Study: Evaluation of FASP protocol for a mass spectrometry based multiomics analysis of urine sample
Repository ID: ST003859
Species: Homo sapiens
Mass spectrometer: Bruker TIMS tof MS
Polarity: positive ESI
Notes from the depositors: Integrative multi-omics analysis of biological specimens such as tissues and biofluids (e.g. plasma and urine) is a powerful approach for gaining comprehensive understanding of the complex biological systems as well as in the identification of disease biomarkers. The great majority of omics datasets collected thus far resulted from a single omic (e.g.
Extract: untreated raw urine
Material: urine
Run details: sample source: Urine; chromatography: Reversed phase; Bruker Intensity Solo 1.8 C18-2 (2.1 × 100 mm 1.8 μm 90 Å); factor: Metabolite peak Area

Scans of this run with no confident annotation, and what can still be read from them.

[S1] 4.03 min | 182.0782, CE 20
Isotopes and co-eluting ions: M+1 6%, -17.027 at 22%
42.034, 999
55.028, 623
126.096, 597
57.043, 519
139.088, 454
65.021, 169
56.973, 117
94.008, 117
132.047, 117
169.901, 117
Tentative composition C9H12NO3+. A better scan would help confirm this. Much of the strong signal is not assigned to this ion.

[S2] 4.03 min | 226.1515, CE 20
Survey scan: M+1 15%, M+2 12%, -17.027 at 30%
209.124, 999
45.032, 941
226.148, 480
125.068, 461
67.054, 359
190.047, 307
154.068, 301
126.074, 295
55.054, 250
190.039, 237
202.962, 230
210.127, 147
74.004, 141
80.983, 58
Tentative composition C11H20N3O2+. A better scan would help confirm this.

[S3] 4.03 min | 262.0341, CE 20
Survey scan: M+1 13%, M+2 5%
136.074, 999 = C8H10NO+ tyrosine immonium
216.031, 765 = C8H10NO4S+
91.053, 396 = C7H7+ benzyl/tropylium
119.049, 214 = C8H7O+
217.034, 124
165.055, 77 = C9H9O3+
218.030, 67
92.058, 62
123.043, 54 = C7H7O2+
77.038, 52 = C6H5+ phenyl
107.045, 49
202.997, 49
198.035, 47
182.078, 45
[M+H]+ of C9H11NO6S, probably tyrosine O-sulfate, NC(Cc1ccc(OS(=O)(=O)O)cc1)C(=O)O. Likely class: Carboxylic acids and derivatives. (p = 0.74).
Candidates for C9H11NO6S [M+H]+, with the chance of each: tyrosine O-sulfate, NC(Cc1ccc(OS(=O)(=O)O)cc1)C(=O)O, p=74% | other, p=26%

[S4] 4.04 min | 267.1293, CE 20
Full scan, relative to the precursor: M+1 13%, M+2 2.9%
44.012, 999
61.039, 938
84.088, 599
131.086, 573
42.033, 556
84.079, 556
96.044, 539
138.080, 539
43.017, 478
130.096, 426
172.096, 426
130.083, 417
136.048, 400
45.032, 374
Low-mass fragments fit 84.079 C5H10N+, 45.032 C2H5O+, 43.017 C2H3O+, 42.033 C2H4N+. Often a marker: 84.079 (lysine or pipecolate immonium); isomers are possible. Formula: undetermined. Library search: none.

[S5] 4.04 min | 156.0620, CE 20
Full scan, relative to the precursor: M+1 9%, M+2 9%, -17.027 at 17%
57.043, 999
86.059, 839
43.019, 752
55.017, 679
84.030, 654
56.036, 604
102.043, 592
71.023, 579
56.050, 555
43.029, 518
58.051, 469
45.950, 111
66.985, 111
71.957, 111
Low-mass fragments fit 86.059 C4H8NO+, 56.050 C3H6N+, 43.019 C2H3O+. Formula: undetermined. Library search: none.

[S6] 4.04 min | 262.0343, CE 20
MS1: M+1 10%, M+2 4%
136.074, 999 = C8H10NO+ tyrosine immonium
216.031, 758 = C8H10NO4S+
91.053, 289 = C7H7+ benzyl/tropylium
119.048, 283 = C8H7O+
53.037, 110 = C4H5+
117.055, 94 = C5H9O3+
217.035, 72
65.038, 70 = C5H5+
137.078, 65
123.046, 61
43.017, 49 = C2H3O+
72.936, 40
[M+H]+ of C9H11NO6S, probably tyrosine O-sulfate, NC(Cc1ccc(OS(=O)(=O)O)cc1)C(=O)O. Likely class: Carboxylic acids and derivatives. (p = 0.72).
Candidates for C9H11NO6S [M+H]+, with the chance of each: tyrosine O-sulfate, NC(Cc1ccc(OS(=O)(=O)O)cc1)C(=O)O, p=72% | N-sulfotyrosine, O=C(O)C(Cc1ccc(O)cc1)NS(=O)(=O)O, p=3% | other, p=25%

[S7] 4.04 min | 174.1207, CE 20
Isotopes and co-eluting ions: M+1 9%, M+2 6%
57.044, 999 = C2H5N2+
45.033, 863 = C2H5O+
71.060, 464 = C3H7N2+
69.045, 209 = C3H5N2+
43.017, 195 = C2H3O+
133.047, 160
71.069, 117
58.042, 112
174.122, 112 = C7H16N3O2+ (precursor)
44.049, 102 = C2H6N+
75.021, 97
69.033, 90 = C4H5O+
88.045, 78
130.067, 41
Tentative composition C7H16N3O2+. (p = 0.82)

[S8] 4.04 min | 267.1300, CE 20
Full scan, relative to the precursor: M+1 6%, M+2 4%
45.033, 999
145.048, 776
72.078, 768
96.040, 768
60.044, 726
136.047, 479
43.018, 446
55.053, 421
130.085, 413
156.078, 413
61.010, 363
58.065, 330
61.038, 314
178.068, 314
Low-mass fragments fit 60.044 C2H6NO+, 58.065 C3H8N+, 55.053 C4H7+, 45.033 C2H5O+, 43.018 C2H3O+. Formula: undetermined. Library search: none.

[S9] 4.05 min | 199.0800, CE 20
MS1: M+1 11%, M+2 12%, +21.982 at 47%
43.028, 999
156.063, 706
57.040, 330
84.055, 289 = C3H6N3+
57.032, 275 = C3H5O+
42.034, 238 = C2H4N+
43.017, 229 = C2H3O+
44.048, 220 = C2H6N+
58.052, 215
121.061, 211 = C3H9N2O3+
171.087, 211 = C6H11N4O2+
94.063, 174 = C6H8N+
155.054, 156 = C5H7N4O2+
89.917, 69
Likely formula C7H10N4O3 ([M+H]+, ion C7H11N4O3+). A better scan would help confirm this. (p = 0.90).
Candidates for C7H10N4O3 [M+H]+, with the chance of each: N-(2-amino-4,6-dimethoxypyrimidin-5-yl)formamide, COc1nc(N)nc(OC)c1NC=O, p=9% | 6-Amino-5-(N-methylformylamino)-1-methyluracil, CN(C=O)c1c(N)n(C)c(=O)[nH]c1=O, p=3% | other, p=88%

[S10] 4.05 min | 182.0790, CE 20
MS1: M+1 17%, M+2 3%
42.020, 999
152.071, 916 = C8H10NO2+
61.007, 782
123.043, 583 = C7H7O2+
42.970, 150
49.943, 150
77.879, 150
Tentative composition C9H12NO3+. A better scan would help confirm this. (p = 0.84).
Candidates for C9H11NO3 [M+H]+, with the chance of each: Tyrosine, NC(Cc1ccc(O)cc1)C(=O)O, p=24% | other, p=76%

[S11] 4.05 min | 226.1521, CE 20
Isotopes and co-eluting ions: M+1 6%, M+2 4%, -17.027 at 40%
209.127, 999 = C11H17N2O2+
181.069, 814
45.034, 562 = C2H5O+
56.048, 512 = C3H6N+
42.033, 487 = C2H4N+
71.066, 420
53.037, 403 = C4H5+
70.065, 395 = C4H8N+
41.038, 378 = C3H5+
112.073, 369 = C6H10NO+
124.956, 369
82.065, 336 = C5H8N+
77.038, 277 = C6H5+
185.065, 277
Tentative composition C11H20N3O2+. A better scan would help confirm this. (p = 0.69)

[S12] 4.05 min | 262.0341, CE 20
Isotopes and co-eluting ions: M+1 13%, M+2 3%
136.073, 999 = C8H10NO+ tyrosine immonium
216.030, 958 = C8H10NO4S+
91.052, 373 = C7H7+ benzyl/tropylium
119.047, 285 = C8H7O+
137.078, 183
65.037, 154 = C5H5+
53.038, 132 = C4H5+
165.052, 122 = C9H9O3+
43.018, 119 = C2H3O+
217.032, 107
147.040, 79
107.048, 70 = C7H7O+ hydroxybenzyl
123.043, 65 = C7H7O2+
118.063, 54 = C8H8N+
[M+H]+ of C9H11NO6S, probably tyrosine O-sulfate, NC(Cc1ccc(OS(=O)(=O)O)cc1)C(=O)O. Likely class: Carboxylic acids and derivatives. (p = 0.73).
Candidates for C9H11NO6S [M+H]+, with the chance of each: tyrosine O-sulfate, NC(Cc1ccc(OS(=O)(=O)O)cc1)C(=O)O, p=73% | N-sulfotyrosine, O=C(O)C(Cc1ccc(O)cc1)NS(=O)(=O)O, p=3% | other, p=24%

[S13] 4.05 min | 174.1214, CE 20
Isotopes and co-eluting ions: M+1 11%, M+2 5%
57.044, 999 = C2H5N2+
71.060, 759 = C3H7N2+
43.017, 664 = C2H3O+
44.049, 224 = C2H6N+
174.121, 153 = C7H16N3O2+ (precursor)
45.033, 109 = C2H5O+
58.052, 92
41.040, 77 = C3H5+
43.053, 74 = C3H7+
87.043, 74 = C4H7O2+
53.038, 69 = C4H5+
47.068, 65
69.033, 65 = C4H5O+
159.091, 63
Composition C7H16N3O2+; not identified further. A better scan would help confirm this. (p = 0.93)

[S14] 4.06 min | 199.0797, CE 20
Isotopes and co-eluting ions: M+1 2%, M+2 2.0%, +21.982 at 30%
56.037, 999
156.061, 999
131.841, 900
171.085, 630
43.029, 594
122.062, 522
139.036, 468
83.024, 450 = C3H3N2O+
114.067, 441
56.048, 396 = C3H6N+
113.033, 396 = C4H5N2O2+
157.065, 324
45.952, 81
52.026, 81
Likely formula C7H10N4O3 ([M+H]+, ion C7H11N4O3+). A better scan would help confirm this. (p = 0.76)

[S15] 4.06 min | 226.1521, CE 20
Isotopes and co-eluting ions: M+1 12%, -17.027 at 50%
53.038, 999 = C4H5+
210.128, 793
57.020, 738
71.067, 547
209.129, 547 = C11H17N2O2+
45.032, 428 = C2H5O+
61.021, 428
182.116, 404 = C10H16NO2+
70.065, 373 = C4H8N+
45.037, 341
43.028, 317
56.049, 278 = C3H6N+
44.059, 111
102.850, 71
Tentative composition C11H20N3O2+. A better scan would help confirm this. (p = 0.69)

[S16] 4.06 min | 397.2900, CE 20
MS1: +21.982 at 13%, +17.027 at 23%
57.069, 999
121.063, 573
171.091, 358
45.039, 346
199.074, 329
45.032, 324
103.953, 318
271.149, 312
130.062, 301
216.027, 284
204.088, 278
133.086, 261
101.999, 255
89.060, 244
Low-mass fragments fit 89.060 C4H9O2+, 57.069 C4H9+, 45.032 C2H5O+. Often a marker: 89.060 (polyethylene glycol unit); isomers are possible. Formula: undetermined. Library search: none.

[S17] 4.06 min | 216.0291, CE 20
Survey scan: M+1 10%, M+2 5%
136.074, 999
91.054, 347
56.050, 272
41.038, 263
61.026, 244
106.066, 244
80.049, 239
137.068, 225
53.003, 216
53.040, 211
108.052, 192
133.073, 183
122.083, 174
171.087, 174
Losses from the precursor: SO3 to 136.074. Low-mass fragments fit 56.050 C3H6N+, 53.040 C4H5+. Formula candidates: C8H10NO4S+ 0.31. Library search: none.

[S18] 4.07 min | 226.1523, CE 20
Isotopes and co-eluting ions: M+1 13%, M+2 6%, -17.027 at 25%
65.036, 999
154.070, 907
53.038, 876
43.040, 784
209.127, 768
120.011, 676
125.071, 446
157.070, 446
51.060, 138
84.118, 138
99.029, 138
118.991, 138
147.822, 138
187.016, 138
Tentative composition C11H20N3O2+. A better scan would help confirm this. Much of the strong signal is not assigned to this ion.

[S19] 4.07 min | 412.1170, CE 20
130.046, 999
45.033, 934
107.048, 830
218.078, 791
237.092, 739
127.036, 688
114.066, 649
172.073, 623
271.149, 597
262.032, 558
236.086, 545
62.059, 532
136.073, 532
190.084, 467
Losses from the precursor: C6H8O6 to 236.086. Low-mass fragments fit 62.059 C2H8NO+, 45.033 C2H5O+. Formula: undetermined. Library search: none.

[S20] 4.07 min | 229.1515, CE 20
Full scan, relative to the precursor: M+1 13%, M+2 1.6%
229.152, 999 = C11H21N2O3+ (precursor)
142.084, 487 = C7H12NO2+
70.064, 167 = C4H8N+
60.080, 163 = C3H10N+
58.064, 121 = C3H8N+
114.053, 44 = C5H8NO2+
55.017, 42 = C3H3O+
143.090, 37
116.068, 35 = C5H10NO2+
170.079, 33 = C8H12NO3+
211.130, 32
124.074, 29 = C7H10NO+
45.057, 27
114.090, 27 = C6H12NO+
Tentatively Tmap, CC(C(=O)N1CCCC1C(=O)[O-])[N+](C)(C)C (C11H21N2O3, [M]+). Likely class: Carboxylic acids and derivatives. (p = 0.69).
Candidates for C11H20N2O3 [M]+, with the chance of each: Tmap, CC(C(=O)N1CCCC1C(=O)[O-])[N+](C)(C)C, p=69% | other, p=31%

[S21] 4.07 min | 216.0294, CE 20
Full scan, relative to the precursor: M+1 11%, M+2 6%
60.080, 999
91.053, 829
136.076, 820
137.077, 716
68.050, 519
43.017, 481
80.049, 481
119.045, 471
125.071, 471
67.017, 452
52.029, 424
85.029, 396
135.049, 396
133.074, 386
Low-mass fragments fit 85.029 C4H5O2+. Often a marker: 85.029 (the acylcarnitine marker); isomers are possible. Formula candidates: C8H10NO4S+ 0.49. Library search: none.

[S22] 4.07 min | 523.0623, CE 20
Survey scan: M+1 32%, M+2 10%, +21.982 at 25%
182.081, 999 = C9H12NO3+
262.032, 717
136.073, 689
165.054, 462 = C9H9O3+
183.082, 283
183.050, 275
216.029, 275 = C11H6NO4+
119.044, 239 = C3H7N2O3+
443.099, 227
112.050, 199
200.006, 183
237.043, 175
261.086, 171 = C13H13N2O4+
226.993, 147
Composition C18H23N2O12S2+; not identified further. A better scan would help confirm this. (p = 0.97)

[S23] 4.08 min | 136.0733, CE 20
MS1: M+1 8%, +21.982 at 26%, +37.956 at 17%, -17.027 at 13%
65.039, 999 = C5H5+
108.064, 879
91.054, 689 = C7H7+
53.001, 620 = C3HO+
74.985, 155
Composition C8H10NO+; not identified further. A better scan would help confirm this. (p = 0.93)

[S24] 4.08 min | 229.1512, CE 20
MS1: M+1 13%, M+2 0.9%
229.151, 999 = C11H21N2O3+ (precursor)
142.083, 380
70.064, 245 = C4H8N+
60.080, 214 = C3H10N+
58.064, 160 = C3H8N+
59.072, 69
45.056, 51
143.088, 45
124.075, 39 = C7H10NO+
72.079, 22 = C4H10N+
114.090, 20 = C6H12NO+
114.052, 17
170.079, 16 = C8H12NO3+
Composition C11H21N2O3+; not identified further. Likely class: Carboxylic acids and derivatives. (p = 0.99)

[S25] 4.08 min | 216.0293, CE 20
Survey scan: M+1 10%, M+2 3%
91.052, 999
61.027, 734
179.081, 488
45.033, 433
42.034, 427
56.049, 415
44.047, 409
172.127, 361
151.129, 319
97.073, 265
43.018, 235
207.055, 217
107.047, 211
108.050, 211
Low-mass fragments fit 61.027 C2H5O2+, 44.047 C2H6N+, 43.018 C2H3O+, 42.034 C2H4N+. Formula: undetermined. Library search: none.

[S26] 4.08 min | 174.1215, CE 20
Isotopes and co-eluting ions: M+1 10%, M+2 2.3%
71.060, 999 = C3H7N2+
57.044, 727 = C2H5N2+
43.018, 598 = C2H3O+
44.048, 234 = C2H6N+
53.038, 149 = C4H5+
55.027, 127 = C2H3N2+
174.120, 123
87.044, 105 = C4H7O2+
88.047, 92
86.058, 90 = C4H8NO+
132.059, 88
68.046, 83
125.065, 77
104.045, 57
Composition C7H16N3O2+; not identified further. A better scan would help confirm this. (p = 0.94)

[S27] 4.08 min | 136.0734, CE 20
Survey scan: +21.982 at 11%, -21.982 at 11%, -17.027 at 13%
91.053, 999 = C7H7+
63.022, 876 = C5H3+
65.036, 539
77.036, 348 = C6H5+
53.038, 135 = C4H5+
65.092, 101
Composition C8H10NO+; not identified further. A better scan would help confirm this. (p = 0.93)

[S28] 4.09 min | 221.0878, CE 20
130.062, 999
158.058, 425 = C10H8NO+
132.044, 331 = C8H6NO+
84.043, 318 = C4H6NO+
45.033, 280 = C2H5O+
56.049, 252 = C3H6N+
175.084, 233 = C10H11N2O+
176.102, 224
115.051, 219 = C4H7N2O2+
176.067, 205
117.056, 196
55.934, 177
41.038, 168 = C3H5+
74.952, 159
Likely formula C11H12N2O3 ([M+H]+, ion C11H13N2O3+). Likely class: Indoles and derivatives. A better scan would help confirm this. (p = 0.88) The spectrum may be mixed.
Candidates for C11H12N2O3 [M+H]+, with the chance of each: Oxindolylalanine, NC(CC1C(=O)Nc2ccccc21)C(=O)O, p=31% | 2-amino-3-(3-hydroxyindol-3-yl)propanoic acid, NC(CC1(O)C=Nc2ccccc21)C(=O)O, p=4% | 2-(3-amino-2-oxo-3,4-dihydro-1H-quinolin-4-yl)acetic acid, NC1C(=O)Nc2ccccc2C1CC(=O)O, p=3% | other, p=62%

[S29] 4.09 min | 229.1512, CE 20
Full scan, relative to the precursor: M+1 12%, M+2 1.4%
229.151, 999 = C11H21N2O3+ (precursor)
142.084, 309 = C7H12NO2+
70.064, 206 = C4H8N+
58.065, 141 = C3H8N+
60.080, 134 = C3H10N+
126.089, 33 = C7H12NO+
59.073, 30
59.067, 28
170.078, 27
61.082, 24
71.067, 23
147.079, 15 = C10H11O+
105.033, 14 = C7H5O+
177.070, 14
Tentatively Tmap, CC(C(=O)N1CCCC1C(=O)[O-])[N+](C)(C)C (C11H21N2O3, [M]+). Likely class: Carboxylic acids and derivatives. (p = 0.68).
Candidates for C11H20N2O3 [M]+, with the chance of each: Tmap, CC(C(=O)N1CCCC1C(=O)[O-])[N+](C)(C)C, p=68% | other, p=32%
